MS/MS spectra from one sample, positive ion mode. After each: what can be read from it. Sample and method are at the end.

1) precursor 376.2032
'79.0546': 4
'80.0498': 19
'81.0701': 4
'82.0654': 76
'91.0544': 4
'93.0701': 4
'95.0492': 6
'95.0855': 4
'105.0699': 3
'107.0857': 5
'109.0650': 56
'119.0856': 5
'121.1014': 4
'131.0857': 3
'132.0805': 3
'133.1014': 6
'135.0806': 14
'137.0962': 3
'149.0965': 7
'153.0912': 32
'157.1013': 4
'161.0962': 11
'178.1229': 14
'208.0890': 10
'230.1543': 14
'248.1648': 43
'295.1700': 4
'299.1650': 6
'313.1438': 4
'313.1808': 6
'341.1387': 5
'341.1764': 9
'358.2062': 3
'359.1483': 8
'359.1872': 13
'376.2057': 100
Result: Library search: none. Candidate ion formulas, none certain: C22H31ClNO2+ (score 0.14, explains 88%). Small ions: 153.0912 C9H13O2+, 149.0965 C10H13O+, 135.0806 C9H11O+, 133.1014 C10H13+, 121.1014 C9H13+, 119.0856 C9H11+, 109.0650 C7H9O+, 107.0857 C8H11+, 95.0855 C7H11+, 95.0492 C6H7O+, 93.0701 C7H9+, 82.0654 C5H8N+, 81.0701 C6H9+, 80.0498 C5H6N+. RT = 478 s

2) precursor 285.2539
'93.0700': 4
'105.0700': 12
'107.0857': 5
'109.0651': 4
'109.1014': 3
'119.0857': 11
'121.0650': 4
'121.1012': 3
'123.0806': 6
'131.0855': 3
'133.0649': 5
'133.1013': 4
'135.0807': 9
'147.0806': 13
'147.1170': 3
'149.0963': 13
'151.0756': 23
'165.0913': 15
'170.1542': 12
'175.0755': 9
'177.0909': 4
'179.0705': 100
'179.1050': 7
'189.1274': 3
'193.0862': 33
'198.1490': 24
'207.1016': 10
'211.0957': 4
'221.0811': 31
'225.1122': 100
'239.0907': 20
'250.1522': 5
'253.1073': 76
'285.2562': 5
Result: Ion formula probably C16H33N2O2+. This scan alone may not settle the call. Some main peaks are unassigned, so the spectrum may be mixed. RT = 481 s

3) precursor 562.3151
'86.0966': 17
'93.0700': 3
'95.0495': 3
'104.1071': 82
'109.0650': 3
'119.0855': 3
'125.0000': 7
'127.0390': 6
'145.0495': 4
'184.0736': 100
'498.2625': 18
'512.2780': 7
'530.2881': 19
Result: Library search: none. Candidate ion formulas, none certain: C27H49NO9P+ (score 0.31, explains 100%). Losses from the precursor: CH4O to 530.2881. Small ions: 127.0390 C6H7O3+, 104.1071 C5H14NO+, 86.0966 C5H12N+. RT = 482 s

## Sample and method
Source given for the study: Ocean Environmental Samples
Instrument: Q Exactive
Run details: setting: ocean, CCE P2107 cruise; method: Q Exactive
Data set: 220420 CCEP2107JA EnvMetabOrbi
Accession: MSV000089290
